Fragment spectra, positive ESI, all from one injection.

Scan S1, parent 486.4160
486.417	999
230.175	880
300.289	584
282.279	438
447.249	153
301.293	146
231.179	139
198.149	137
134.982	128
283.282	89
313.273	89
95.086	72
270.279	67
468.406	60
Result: Tentatively the lipid Cer 28:1;O4 (C28H55NO5, [M+H]+). Retention time: 5.6 min.
Peak formulas, by exact mass: 95.086 C7H11+; 198.149 C11H20NO2+; 230.175 C12H24NO3+; 270.279 C17H36NO+; 282.279 C18H36NO+; 300.289 C18H38NO2+; 313.273 C19H37O3+; 468.406 C28H54NO4+ (H2O lost); 486.417 C28H56NO5+ precursor

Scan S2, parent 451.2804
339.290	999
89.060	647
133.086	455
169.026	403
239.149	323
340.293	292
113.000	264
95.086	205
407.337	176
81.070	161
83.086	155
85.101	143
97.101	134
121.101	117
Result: Ion C22H44O7P+, likely [M+H]+ of C22H43O7P; structure open. Retention time: 5.6 min.
Possible structures for C22H43O7P [M+H]+ (probability): CCCCCCCCC=CCCCCCCCC(=O)OCC(O)COP(=O)(O)OC: 21%; CCCCCCCCC=CCCCCCCCC(=O)OC(CO)COP(=O)(O)OC: 3%; none of these: 76%
Peak formulas, by exact mass: 81.070 C6H9+; 83.086 C6H11+; 85.101 C6H13+; 89.060 C4H9O2+; 95.086 C7H11+; 97.101 C7H13+; 113.000 CH6O4P+; 133.086 C6H13O3+; 169.026 C4H10O5P+; 339.290 C21H39O3+

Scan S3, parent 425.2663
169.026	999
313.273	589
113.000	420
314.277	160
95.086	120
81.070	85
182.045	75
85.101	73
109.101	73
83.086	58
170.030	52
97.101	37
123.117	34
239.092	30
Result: [M+H]+ of C20H41O7P; a weak lead is CCCCCCCCCCCCCCCC(=O)OCC(O)COP(=O)(O)OC or something close to it. Class: Glycerophospholipids. Retention time: 5.6 min.
Possible structures for C20H41O7P [M+H]+ (probability): CCCCCCCCCCCCCCCC(=O)OCC(O)COP(=O)(O)OC: 62%; CCCCCCCCCCCCCCCC(=O)OC(CO)COP(=O)(O)OC (in silico): 5%; none of these: 33%
Peak formulas, by exact mass: 81.070 C6H9+; 83.086 C6H11+; 85.101 C6H13+; 95.086 C7H11+; 109.101 C8H13+; 113.000 CH6O4P+; 169.026 C4H10O5P+; 313.273 C19H37O3+

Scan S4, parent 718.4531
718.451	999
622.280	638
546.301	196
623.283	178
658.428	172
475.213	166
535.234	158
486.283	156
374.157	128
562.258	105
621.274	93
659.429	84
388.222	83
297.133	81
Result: No annotation. Retention time: 5.7 min.

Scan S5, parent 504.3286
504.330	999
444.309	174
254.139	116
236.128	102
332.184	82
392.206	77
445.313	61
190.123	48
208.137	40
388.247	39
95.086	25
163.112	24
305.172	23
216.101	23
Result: Tentative composition C27H47NNaO6+. Retention time: 5.7 min.
Peak formulas, by exact mass: 95.086 C7H11+; 163.112 C11H15O+; 190.123 C12H16NO+; 236.128 C13H18NO3+; 254.139 C13H20NO4+; 305.172 C16H26NaO4+; 332.184 C17H27NNaO4+; 388.247 C21H35NNaO4+; 392.206 C19H31NNaO6+; 444.309 C25H43NNaO4+ (C2H4O2 lost); 504.330 C27H47NNaO6+ precursor

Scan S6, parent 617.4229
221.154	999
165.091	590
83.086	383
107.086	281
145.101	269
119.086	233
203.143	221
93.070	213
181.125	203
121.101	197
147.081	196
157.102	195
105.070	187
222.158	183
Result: Ion C40H57O5+, likely [M+H]+ of C40H56O5; structure open. Class: Prenol lipids. Retention time: 5.6 min.
Peak formulas, by exact mass: 83.086 C6H11+; 93.070 C7H9+; 105.070 C8H9+; 107.086 C8H11+; 119.086 C9H11+; 145.101 C11H13+; 147.081 C10H11O+; 157.102 C12H13+; 165.091 C10H13O2+; 203.143 C14H19O+; 221.154 C14H21O2+

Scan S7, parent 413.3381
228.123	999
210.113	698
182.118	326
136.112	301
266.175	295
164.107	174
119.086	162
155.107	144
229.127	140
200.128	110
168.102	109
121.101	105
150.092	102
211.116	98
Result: Tentative composition C23H45N2O4+. Retention time: 5.7 min.
Peak formulas, by exact mass: 119.086 C9H11+; 136.112 C9H14N+; 150.092 C9H12NO+; 155.107 C9H15O2+; 164.107 C10H14NO+; 168.102 C9H14NO2+; 182.118 C10H16NO2+; 200.128 C10H18NO3+; 210.113 C11H16NO3+; 228.123 C11H18NO4+

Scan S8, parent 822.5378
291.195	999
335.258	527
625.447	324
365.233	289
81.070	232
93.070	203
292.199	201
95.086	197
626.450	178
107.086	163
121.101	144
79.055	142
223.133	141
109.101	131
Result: Ion C45H76NO12+, likely [M+NH4]+ of C45H72O12; structure open. Retention time: 5.7 min.
Peak formulas, by exact mass: 79.055 C6H7+; 81.070 C6H9+; 93.070 C7H9+; 95.086 C7H11+; 107.086 C8H11+; 109.101 C8H13+; 223.133 C13H19O3+; 291.195 C18H27O3+; 335.258 C21H35O3+; 365.233 C21H33O5+; 625.447 C39H61O6+; 626.450 C31H64NO11+

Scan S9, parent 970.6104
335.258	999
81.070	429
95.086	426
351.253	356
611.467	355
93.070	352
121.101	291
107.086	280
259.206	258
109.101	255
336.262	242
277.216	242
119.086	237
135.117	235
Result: Low-mass fragments fit 135.117 C10H15+, 119.086 C9H11+, 109.101 C8H13+, 107.086 C8H11+, 95.086 C7H11+, 93.070 C7H9+, 81.070 C6H9+. Retention time: 5.7 min.

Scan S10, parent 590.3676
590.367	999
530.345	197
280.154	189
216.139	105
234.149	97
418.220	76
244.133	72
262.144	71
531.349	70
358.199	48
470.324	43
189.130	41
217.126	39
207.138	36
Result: Losses from the precursor: C2H4O2 to 530.345. Retention time: 5.7 min.

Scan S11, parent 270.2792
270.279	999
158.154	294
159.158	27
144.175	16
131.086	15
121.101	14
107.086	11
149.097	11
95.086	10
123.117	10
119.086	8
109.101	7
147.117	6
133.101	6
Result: Ion C17H36NO+, likely [M+H]+ of C17H35NO; structure open. Class: Fatty Acyls. Retention time: 5.7 min.
Possible structures for C17H35NO [M+H]+ (probability): N-octylnonanamide, CCCCCCCCNC(=O)CCCCCCCC: 14%; N-nonyloctanamide, CCCCCCCCCNC(=O)CCCCCCC: 3%; none of these: 83%
Peak formulas, by exact mass: 144.175 C9H22N+; 158.154 C9H20NO+; 270.279 C17H36NO+ precursor

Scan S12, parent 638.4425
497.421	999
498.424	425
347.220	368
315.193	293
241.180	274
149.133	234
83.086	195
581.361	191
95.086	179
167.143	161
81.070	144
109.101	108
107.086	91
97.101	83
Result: Tentative composition C32H65NO9P+. Class: Glycerophospholipids. A better scan would help confirm this. Retention time: 5.6 min.
Peak formulas, by exact mass: 81.070 C6H9+; 83.086 C6H11+; 95.086 C7H11+; 97.101 C7H13+; 107.086 C8H11+; 109.101 C8H13+; 149.133 C11H17+; 167.143 C11H19O+; 241.180 C14H25O3+; 315.193 C13H32O6P+; 497.421 C30H57O5+

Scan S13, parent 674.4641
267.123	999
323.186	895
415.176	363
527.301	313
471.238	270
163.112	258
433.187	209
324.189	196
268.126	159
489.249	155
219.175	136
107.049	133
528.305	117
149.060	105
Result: [M+NH4]+ of C39H60O8, probably CC(C)(C)c1cc(CCC(=O)OCC(CO)(CO)COC(=O)CCc2cc(C(C)(C)C)c(O)c(C(C)(C)C)c2)cc(C(C)(C)C)c1O. Class: Benzene and substituted derivatives. Retention time: 5.6 min.
Possible structures for C39H60O8 [M+NH4]+ (probability): CC(C)(C)c1cc(CCC(=O)OCC(CO)(CO)COC(=O)CCc2cc(C(C)(C)C)c(O)c(C(C)(C)C)c2)cc(C(C)(C)C)c1O: 76%; none of these: 24%
Peak formulas, by exact mass: 107.049 C7H7O+ hydroxybenzyl; 149.060 C9H9O2+; 163.112 C11H15O+; 219.175 C15H23O+ (piece *Cc1cc(C(C)(C)C)c(O)c(C(C)(C)C)c1); 267.123 C14H19O5+; 323.186 C18H27O5+; 433.187 C23H29O8+; 489.249 C27H37O8+

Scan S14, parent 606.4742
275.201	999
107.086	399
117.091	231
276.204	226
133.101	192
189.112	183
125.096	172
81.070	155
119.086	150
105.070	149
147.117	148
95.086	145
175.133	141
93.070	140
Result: Tentative formulas, best first: C36H64NO6+ (95% of fragment height). If right, neutral C36H60O6, [M+NH4]+. If C36H64NO6+: main product ions: 275.201 C18H27O2+, 189.112 C9H17O4+, 175.133 C9H19O3+, 147.117 C11H15+, 133.101 C10H13+, 125.096 C8H13O+, 119.086 C9H11+, 117.091 C6H13O2+, 107.086 C8H11+, 105.070 C8H9+, 95.086 C7H11+, 93.070 C7H9+, 81.070 C6H9+. Retention time: 5.7 min.

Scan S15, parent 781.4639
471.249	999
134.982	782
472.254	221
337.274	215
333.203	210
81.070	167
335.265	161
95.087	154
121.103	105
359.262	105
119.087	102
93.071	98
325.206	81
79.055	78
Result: Low-mass fragments fit 95.087 C7H11+, 93.071 C7H9+, 81.070 C6H9+, 79.055 C6H7+. Retention time: 5.6 min.

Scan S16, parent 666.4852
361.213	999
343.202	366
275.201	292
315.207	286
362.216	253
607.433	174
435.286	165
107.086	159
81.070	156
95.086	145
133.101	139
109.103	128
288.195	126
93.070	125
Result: Low-mass fragments fit 133.101 C10H13+, 107.086 C8H11+, 95.086 C7H11+, 93.070 C7H9+, 81.070 C6H9+. Retention time: 5.7 min.

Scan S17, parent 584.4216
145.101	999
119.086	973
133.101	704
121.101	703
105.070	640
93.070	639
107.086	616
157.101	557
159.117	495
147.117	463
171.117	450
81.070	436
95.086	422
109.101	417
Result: Low-mass fragments fit 171.117 C13H15+, 159.117 C12H15+, 157.101 C12H13+, 147.117 C11H15+, 145.101 C11H13+, 133.101 C10H13+, 119.086 C9H11+, 109.101 C8H13+, 107.086 C8H11+, 105.070 C8H9+, 95.086 C7H11+, 93.070 C7H9+, 81.070 C6H9+. Retention time: 5.7 min.

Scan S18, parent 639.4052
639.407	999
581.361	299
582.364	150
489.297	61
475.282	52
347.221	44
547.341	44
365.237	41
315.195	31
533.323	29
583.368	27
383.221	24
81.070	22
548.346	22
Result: Tentative composition C40H56NaO5+. A better scan would help confirm this. Retention time: 5.6 min.
Peak formulas, by exact mass: 81.070 C6H9+; 475.282 C29H40NaO4+; 489.297 C30H42NaO4+; 533.323 C32H46NaO5+; 639.407 C40H56NaO5+ precursor

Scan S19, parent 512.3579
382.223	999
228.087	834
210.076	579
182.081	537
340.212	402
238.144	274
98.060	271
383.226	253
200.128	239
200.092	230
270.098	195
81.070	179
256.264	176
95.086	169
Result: Ion C28H50NO7+, likely [M+H]+ of C28H49NO7; structure open. A better scan would help confirm this. Retention time: 5.7 min.
Peak formulas, by exact mass: 81.070 C6H9+; 95.086 C7H11+; 98.060 C5H8NO+; 182.081 C9H12NO3+; 200.092 C9H14NO4+; 200.128 C10H18NO3+; 210.076 C10H12NO4+; 228.087 C10H14NO5+; 238.144 C13H20NO3+; 256.264 C16H34NO+; 270.098 C12H16NO6+; 340.212 C18H30NO5+; 382.223 C20H32NO6+

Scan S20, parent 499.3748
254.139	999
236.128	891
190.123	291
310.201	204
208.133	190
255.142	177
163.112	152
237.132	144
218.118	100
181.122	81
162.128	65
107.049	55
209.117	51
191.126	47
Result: Tentative composition C27H51N2O6+. Retention time: 5.7 min.
Peak formulas, by exact mass: 107.049 C7H7O+; 162.128 C11H16N+; 163.112 C11H15O+; 181.122 C11H17O2+; 190.123 C12H16NO+; 208.133 C12H18NO2+; 209.117 C12H17O3+; 218.118 C13H16NO2+; 236.128 C13H18NO3+; 254.139 C13H20NO4+; 310.201 C17H28NO4+

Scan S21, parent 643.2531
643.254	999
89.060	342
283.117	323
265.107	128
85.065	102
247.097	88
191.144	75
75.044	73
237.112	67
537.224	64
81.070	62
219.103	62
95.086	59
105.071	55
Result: Low-mass fragments fit 95.086 C7H11+, 89.060 C4H9O2+, 81.070 C6H9+, 75.044 C3H7O2+. Possible markers: 89.060 (polyethylene glycol unit). Retention time: 5.8 min.

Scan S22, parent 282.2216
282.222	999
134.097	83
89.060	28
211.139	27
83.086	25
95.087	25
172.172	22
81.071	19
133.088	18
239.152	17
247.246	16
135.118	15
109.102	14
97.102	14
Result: Tentative composition C20H28N+. Retention time: 5.7 min.
Peak formulas, by exact mass: 81.071 C6H9+; 83.086 C6H11+; 95.087 C7H11+; 97.102 C7H13+; 109.102 C8H13+; 134.097 C9H12N+; 282.222 C20H28N+ precursor

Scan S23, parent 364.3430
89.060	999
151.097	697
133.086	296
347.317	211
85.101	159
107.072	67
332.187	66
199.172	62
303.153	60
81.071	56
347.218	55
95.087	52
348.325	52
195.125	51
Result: [M+NH4]+ of C20H42O4; a weak lead is 2-[2-(2-tetradecoxyethoxy)ethoxy]ethanol, CCCCCCCCCCCCCCOCCOCCOCCO or something close to it. Class: Organooxygen compounds. Retention time: 5.8 min.
Possible structures for C20H42O4 [M+NH4]+ (probability): 2-[2-(2-tetradecoxyethoxy)ethoxy]ethanol, CCCCCCCCCCCCCCOCCOCCOCCO: 58%; none of these: 42%
Peak formulas, by exact mass: 81.071 C6H9+; 85.101 C6H13+; 95.087 C7H11+; 151.097 C6H15O4+; 347.317 C20H43O4+ (NH3 lost)

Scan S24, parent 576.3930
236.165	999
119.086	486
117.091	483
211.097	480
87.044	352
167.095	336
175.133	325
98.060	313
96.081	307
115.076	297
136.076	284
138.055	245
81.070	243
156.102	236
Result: Tentative formulas, best first: C33H54NO7+ (96% of fragment height). Low-mass fragments fit 156.102 C8H14NO2+, 119.086 C9H11+, 115.076 C6H11O2+, 98.060 C5H8NO+, 96.081 C6H10N+, 87.044 C4H7O2+, 81.070 C6H9+. Retention time: 5.6 min.

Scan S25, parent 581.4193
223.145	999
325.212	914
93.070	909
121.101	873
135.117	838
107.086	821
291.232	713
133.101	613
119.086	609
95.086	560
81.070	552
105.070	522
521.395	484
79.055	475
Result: Tentative formulas, best first: C30H62O8P+ (96% of fragment height). Low-mass fragments fit 135.117 C10H15+, 133.101 C10H13+, 119.086 C9H11+, 107.086 C8H11+, 105.070 C8H9+, 95.086 C7H11+, 93.070 C7H9+, 81.070 C6H9+, 79.055 C6H7+. Retention time: 5.7 min.

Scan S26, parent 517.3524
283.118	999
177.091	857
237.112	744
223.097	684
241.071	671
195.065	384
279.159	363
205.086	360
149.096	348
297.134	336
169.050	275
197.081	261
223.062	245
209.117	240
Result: Tentative formulas, best first: C31H49O6+ (92% of fragment height). If C31H49O6+: fragments: 297.134 C15H21O6+, 283.118 C14H19O6+, 279.159 C16H23O4+, 241.071 C11H13O6+, 237.112 C13H17O4+, 223.097 C12H15O4+, 209.117 C12H17O3+, 205.086 C12H13O3+, 197.081 C10H13O4+, 195.065 C10H11O4+, 177.091 C11H13O2+, 169.050 C8H9O4+, 149.096 C10H13O+. Retention time: 5.7 min.

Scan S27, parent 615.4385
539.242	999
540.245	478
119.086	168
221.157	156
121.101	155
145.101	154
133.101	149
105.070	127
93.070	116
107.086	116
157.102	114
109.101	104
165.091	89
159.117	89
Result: Tentative composition C41H59O4+. A better scan would help confirm this. Some main peaks are unassigned, so the spectrum may be mixed. Retention time: 5.7 min.

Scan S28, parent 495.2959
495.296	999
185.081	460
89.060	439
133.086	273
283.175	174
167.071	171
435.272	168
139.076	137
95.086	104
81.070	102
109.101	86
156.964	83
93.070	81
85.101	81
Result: Tentative composition C25H44NaO8+. A better scan would help confirm this. Retention time: 5.6 min.
Peak formulas, by exact mass: 81.070 C6H9+; 85.101 C6H13+; 89.060 C4H9O2+; 93.070 C7H9+; 95.086 C7H11+; 109.101 C8H13+; 133.086 C6H13O3+; 139.076 C8H11O2+; 167.071 C9H11O3+; 185.081 C9H13O4+; 283.175 C12H27O7+; 435.272 C23H40NaO6+ (C2H4O2 lost); 495.296 C25H44NaO8+ precursor

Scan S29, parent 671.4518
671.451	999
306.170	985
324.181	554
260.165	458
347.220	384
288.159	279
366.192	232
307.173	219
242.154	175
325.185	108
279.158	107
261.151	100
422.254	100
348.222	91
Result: Tentative formulas, best first: C32H69N2O8P2+ (100% of fragment height). Retention time: 5.7 min.

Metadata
Sample origin: Zea mays
MS platform: Q-Exactive
Preparation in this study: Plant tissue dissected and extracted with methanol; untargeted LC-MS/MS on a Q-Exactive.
Treatment: untreated control
Material: corn plant tissue
Extract: methanol
Dataset: Corn-Bacillus Interaction V
Repository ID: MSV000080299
